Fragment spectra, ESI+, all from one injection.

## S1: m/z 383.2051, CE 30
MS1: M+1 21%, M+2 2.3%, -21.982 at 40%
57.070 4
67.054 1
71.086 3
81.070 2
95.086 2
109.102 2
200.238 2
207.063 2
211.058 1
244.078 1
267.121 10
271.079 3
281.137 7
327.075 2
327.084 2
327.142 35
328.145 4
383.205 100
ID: [M+Na]+ of C18H32O7, probably Tributyl citrate, CCCCOC(=O)CC(O)(CC(=O)OCCCC)C(=O)OCCCC. Likely class: Carboxylic acids and derivatives. Estimated probability 0.86. RT = 6.7 min.
Peak formulas, by exact mass: m/z 57.070 C4H9+; m/z 67.054 C5H7+; m/z 71.086 C5H11+; m/z 81.070 C6H9+; m/z 95.086 C7H11+; m/z 109.102 C8H13+; m/z 207.063 C9H12NaO4+; m/z 267.121 C12H20NaO5+; m/z 271.079 C10H16NaO7+; m/z 281.137 C13H22NaO5+; m/z 327.142 C14H24NaO7+; m/z 383.205 precursor
Possible structures for C18H32O7 [M+Na]+ (probability): Tributyl citrate, CCCCOC(=O)CC(O)(CC(=O)OCCCC)C(=O)OCCCC (0.86); tris(2-methylpropyl) 2-hydroxypropane-1,2,3-tricarboxylate, CC(C)COC(=O)CC(O)(CC(=O)OCC(C)C)C(=O)OCC(C)C (0.06); not listed (0.08)

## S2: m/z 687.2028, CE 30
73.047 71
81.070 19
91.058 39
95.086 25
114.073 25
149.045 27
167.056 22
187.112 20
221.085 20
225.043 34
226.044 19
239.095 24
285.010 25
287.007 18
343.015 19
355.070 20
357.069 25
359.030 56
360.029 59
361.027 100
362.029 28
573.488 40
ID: Reads as siloxane background ion. Estimated probability 0.95. The spectrum may be mixed. RT = 6.7 min

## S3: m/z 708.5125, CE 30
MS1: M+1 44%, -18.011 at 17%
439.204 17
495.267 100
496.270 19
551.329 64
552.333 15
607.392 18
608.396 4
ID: Tentative formulas, best first: C44H71NO4P+ 0.30. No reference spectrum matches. RT = 6.7 min

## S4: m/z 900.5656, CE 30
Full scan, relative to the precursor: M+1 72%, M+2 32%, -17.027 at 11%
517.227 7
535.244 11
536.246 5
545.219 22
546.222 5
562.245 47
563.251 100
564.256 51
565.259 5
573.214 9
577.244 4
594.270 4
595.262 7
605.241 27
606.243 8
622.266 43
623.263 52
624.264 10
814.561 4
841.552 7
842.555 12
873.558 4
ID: Tentative composition C55H74N5O6+. Another ion of the same compound would help confirm this. RT = 6.7 min

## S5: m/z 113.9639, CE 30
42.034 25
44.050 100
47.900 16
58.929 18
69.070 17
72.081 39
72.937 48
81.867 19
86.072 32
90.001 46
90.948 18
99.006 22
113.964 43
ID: No confident formula. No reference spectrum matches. RT = 6.7 min

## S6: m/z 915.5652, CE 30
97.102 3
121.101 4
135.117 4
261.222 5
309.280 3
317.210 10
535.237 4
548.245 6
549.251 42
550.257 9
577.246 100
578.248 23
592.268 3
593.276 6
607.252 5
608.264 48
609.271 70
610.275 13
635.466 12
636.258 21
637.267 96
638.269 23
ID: Tentative composition C56H75N4O7+. Estimated probability 0.52. The spectrum may be mixed. RT = 6.7 min.
Peak formulas, by exact mass: m/z 261.222 C18H29O+; m/z 548.245 C35H34NO5+; m/z 549.251 C33H33N4O4+; m/z 577.246 C34H33N4O5+; m/z 593.276 C35H37N4O5+; m/z 609.271 C35H37N4O6+; m/z 636.258 C36H36N4O7+•; m/z 637.267 C36H37N4O7+

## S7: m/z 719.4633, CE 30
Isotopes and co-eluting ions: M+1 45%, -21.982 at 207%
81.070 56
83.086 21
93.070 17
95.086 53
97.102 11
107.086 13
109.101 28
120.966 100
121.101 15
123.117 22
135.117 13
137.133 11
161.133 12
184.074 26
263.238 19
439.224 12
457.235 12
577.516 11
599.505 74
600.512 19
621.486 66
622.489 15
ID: Tentative composition C39H69NaO8P+. Likely class: Glycerophospholipids. Estimated probability 0.90. RT = 6.7 min.
Peak formulas, by exact mass: m/z 81.070 C6H9+; m/z 83.086 C6H11+; m/z 93.070 C7H9+; m/z 95.086 C7H11+; m/z 97.102 C7H13+; m/z 107.086 C8H11+; m/z 109.101 C8H13+; m/z 121.101 C9H13+; m/z 123.117 C9H15+; m/z 135.117 C10H15+; m/z 137.133 C10H17+; m/z 161.133 C12H17+; m/z 184.074 C9H12O4+•; m/z 263.238 C18H31O+; m/z 439.224 C21H37NaO6P+; m/z 621.486 C39H66NaO4+

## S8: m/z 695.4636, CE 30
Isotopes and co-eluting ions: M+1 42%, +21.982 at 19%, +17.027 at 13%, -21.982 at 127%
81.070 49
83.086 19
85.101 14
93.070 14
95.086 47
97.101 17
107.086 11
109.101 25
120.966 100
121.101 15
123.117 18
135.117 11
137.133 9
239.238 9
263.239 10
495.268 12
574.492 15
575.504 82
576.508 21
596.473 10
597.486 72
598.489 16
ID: Ion formula C37H69NaO8P+; adduct and structure open. Likely class: Glycerophospholipids. Estimated probability 0.97. RT = 6.7 min.
Peak formulas, by exact mass: m/z 81.070 C6H9+; m/z 83.086 C6H11+; m/z 85.101 C6H13+; m/z 93.070 C7H9+; m/z 95.086 C7H11+; m/z 97.101 C7H13+; m/z 107.086 C8H11+; m/z 109.101 C8H13+; m/z 121.101 C9H13+; m/z 123.117 C9H15+; m/z 135.117 C10H15+; m/z 137.133 C10H17+; m/z 239.238 C16H31O+; m/z 575.504 C35H68NaO4+; m/z 597.486 C37H66NaO4+

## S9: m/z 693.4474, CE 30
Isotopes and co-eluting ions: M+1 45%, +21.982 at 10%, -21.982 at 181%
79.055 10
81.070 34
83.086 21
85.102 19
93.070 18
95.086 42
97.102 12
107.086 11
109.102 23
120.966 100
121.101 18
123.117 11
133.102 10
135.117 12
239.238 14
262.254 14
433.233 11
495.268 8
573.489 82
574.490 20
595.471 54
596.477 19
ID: Ion formula C37H67NaO8P+; adduct and structure open. Estimated probability 0.98. RT = 6.7 min.
Peak formulas, by exact mass: m/z 79.055 C6H7+; m/z 81.070 C6H9+; m/z 83.086 C6H11+; m/z 85.102 C6H13+; m/z 93.070 C7H9+; m/z 95.086 C7H11+; m/z 97.102 C7H13+; m/z 107.086 C8H11+; m/z 109.102 C8H13+; m/z 121.101 C9H13+; m/z 123.117 C9H15+; m/z 133.102 C10H13+; m/z 135.117 C10H15+; m/z 239.238 C16H31O+; m/z 433.233 C19H39NaO7P+; m/z 595.471 C37H64NaO4+

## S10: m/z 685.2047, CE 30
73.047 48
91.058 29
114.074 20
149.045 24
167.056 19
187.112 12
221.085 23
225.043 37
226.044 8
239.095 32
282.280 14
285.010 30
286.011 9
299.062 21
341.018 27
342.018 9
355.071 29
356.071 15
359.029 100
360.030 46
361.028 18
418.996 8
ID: Reads as siloxane background ion. Estimated probability 0.95. The spectrum may be mixed. RT = 6.7 min

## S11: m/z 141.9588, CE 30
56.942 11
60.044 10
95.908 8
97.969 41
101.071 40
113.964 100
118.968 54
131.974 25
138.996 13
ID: Reads as inorganic or metal-containing ion. Estimated probability 0.80. RT = 6.7 min

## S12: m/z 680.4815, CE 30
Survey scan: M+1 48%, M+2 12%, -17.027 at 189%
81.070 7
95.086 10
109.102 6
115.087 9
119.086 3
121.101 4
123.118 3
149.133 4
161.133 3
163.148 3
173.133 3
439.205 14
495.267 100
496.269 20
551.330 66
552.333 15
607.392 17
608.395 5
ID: Tentatively Tris(2,4-di-tert-butylphenyl)phosphate, CC(C)(C)c1ccc(OP(=O)(Oc2ccc(C(C)(C)C)cc2C(C)(C)C)Oc2ccc(C(C)(C)C)cc2C(C)(C)C)c(C(C)(C)C)c1 or a related isomer (C42H63O4P, [M+NH4]+). Estimated probability 0.63. RT = 6.7 min.
Peak formulas, by exact mass: m/z 81.070 C6H9+; m/z 95.086 C7H11+; m/z 109.102 C8H13+; m/z 121.101 C9H13+; m/z 149.133 C11H17+; m/z 439.205 C26H32O4P+; m/z 495.267 C30H40O4P+; m/z 551.330 C34H48O4P+; m/z 607.392 C38H56O4P+
Possible structures for C42H63O4P [M+NH4]+ (probability): Tris(2,4-di-tert-butylphenyl)phosphate, CC(C)(C)c1ccc(OP(=O)(Oc2ccc(C(C)(C)C)cc2C(C)(C)C)Oc2ccc(C(C)(C)C)cc2C(C)(C)C)c(C(C)(C)C)c1 (0.42); tris(3,5-ditert-butylphenyl) phosphate, CC(C)(C)c1cc(OP(=O)(Oc2cc(C(C)(C)C)cc(C(C)(C)C)c2)Oc2cc(C(C)(C)C)cc(C(C)(C)C)c2)cc(C(C)(C)C)c1 (0.05); not listed (0.53)

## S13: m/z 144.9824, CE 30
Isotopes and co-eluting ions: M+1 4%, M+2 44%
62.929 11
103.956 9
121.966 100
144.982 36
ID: Reads as inorganic or metal-containing ion. Estimated probability 0.80. RT = 6.7 min

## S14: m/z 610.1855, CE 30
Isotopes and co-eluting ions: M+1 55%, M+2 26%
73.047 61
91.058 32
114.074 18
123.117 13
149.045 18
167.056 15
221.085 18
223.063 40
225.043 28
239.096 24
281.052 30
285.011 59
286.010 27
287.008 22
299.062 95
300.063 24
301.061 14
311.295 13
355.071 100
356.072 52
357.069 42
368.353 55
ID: Small ions: 149.045 C5H9O5+, 123.117 C9H15+. No confident formula. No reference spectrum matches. RT = 6.7 min

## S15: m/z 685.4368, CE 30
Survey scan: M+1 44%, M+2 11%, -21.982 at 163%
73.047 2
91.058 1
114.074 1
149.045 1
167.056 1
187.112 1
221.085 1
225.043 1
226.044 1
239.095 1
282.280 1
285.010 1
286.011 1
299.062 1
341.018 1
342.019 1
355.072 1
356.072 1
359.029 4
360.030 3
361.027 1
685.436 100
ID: Reads as siloxane background ion. Estimated probability 0.95. RT = 6.7 min

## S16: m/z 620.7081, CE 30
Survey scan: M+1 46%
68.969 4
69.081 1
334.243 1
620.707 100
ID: Reads as inorganic or metal-containing ion. A better scan would help confirm this. Estimated probability 0.78. RT = 6.7 min

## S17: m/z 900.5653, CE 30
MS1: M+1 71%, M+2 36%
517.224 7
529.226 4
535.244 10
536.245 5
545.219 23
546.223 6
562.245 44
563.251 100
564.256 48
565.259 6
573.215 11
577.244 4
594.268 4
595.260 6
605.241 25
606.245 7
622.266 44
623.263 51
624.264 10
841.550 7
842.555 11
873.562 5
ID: Tentative composition C55H74N5O6+. Another ion of the same compound would help confirm this. RT = 6.7 min

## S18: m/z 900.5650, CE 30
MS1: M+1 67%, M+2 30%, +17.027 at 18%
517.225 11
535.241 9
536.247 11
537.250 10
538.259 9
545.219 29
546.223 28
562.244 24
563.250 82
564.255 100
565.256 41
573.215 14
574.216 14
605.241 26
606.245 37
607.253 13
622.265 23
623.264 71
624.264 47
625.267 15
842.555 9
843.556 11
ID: Tentative composition C55H74N5O6+. Another ion of the same compound would help confirm this. RT = 6.7 min

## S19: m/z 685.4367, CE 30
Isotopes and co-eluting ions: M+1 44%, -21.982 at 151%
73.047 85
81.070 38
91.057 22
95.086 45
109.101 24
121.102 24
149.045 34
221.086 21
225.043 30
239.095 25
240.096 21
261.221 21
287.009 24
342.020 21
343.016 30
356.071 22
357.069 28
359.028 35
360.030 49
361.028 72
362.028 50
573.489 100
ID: Reads as siloxane background ion. A better scan would help confirm this. Estimated probability 0.93. RT = 6.7 min

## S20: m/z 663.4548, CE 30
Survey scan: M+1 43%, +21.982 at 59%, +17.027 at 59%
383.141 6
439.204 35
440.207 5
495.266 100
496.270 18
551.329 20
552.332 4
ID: [M+H]+ of C42H63O4P, probably Tris(2,4-di-tert-butylphenyl)phosphate, CC(C)(C)c1ccc(OP(=O)(Oc2ccc(C(C)(C)C)cc2C(C)(C)C)Oc2ccc(C(C)(C)C)cc2C(C)(C)C)c(C(C)(C)C)c1. Likely class: Organic phosphoric acids and derivatives. Estimated probability 0.83. RT = 6.7 min.
Peak formulas, by exact mass: m/z 383.141 C22H24O4P+; m/z 439.204 C26H32O4P+; m/z 495.266 C30H40O4P+; m/z 551.329 C34H48O4P+
Possible structures for C42H63O4P [M+H]+ (probability): Tris(2,4-di-tert-butylphenyl)phosphate, CC(C)(C)c1ccc(OP(=O)(Oc2ccc(C(C)(C)C)cc2C(C)(C)C)Oc2ccc(C(C)(C)C)cc2C(C)(C)C)c(C(C)(C)C)c1 (0.83); not listed (0.17)

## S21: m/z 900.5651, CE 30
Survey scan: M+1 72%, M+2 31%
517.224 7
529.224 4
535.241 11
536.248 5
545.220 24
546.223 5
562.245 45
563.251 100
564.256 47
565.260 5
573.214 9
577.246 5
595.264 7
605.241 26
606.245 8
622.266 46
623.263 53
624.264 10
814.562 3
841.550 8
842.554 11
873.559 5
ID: Tentative composition C55H74N5O6+. Another ion of the same compound would help confirm this. RT = 6.7 min

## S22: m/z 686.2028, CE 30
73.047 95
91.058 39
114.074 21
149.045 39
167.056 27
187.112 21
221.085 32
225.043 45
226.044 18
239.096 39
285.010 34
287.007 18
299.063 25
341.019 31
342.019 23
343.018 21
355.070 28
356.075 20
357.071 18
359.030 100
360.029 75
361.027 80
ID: Reads as siloxane background ion. Estimated probability 0.95. The spectrum may be mixed. RT = 6.7 min

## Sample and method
Mass spectrometer: Thermo Orbitrap Exploris 120
Run details: method: positive ion mode; group: psychrophile; material: sterilized milk culture; strain: isolate A40; treatment: psychrophilic isolate inoculated, 6.5 C for 10 days; chromatography: Reversed phase; ACQUITY UPLC HSS T3 (150 x 2.1mm,1.8um)
Project: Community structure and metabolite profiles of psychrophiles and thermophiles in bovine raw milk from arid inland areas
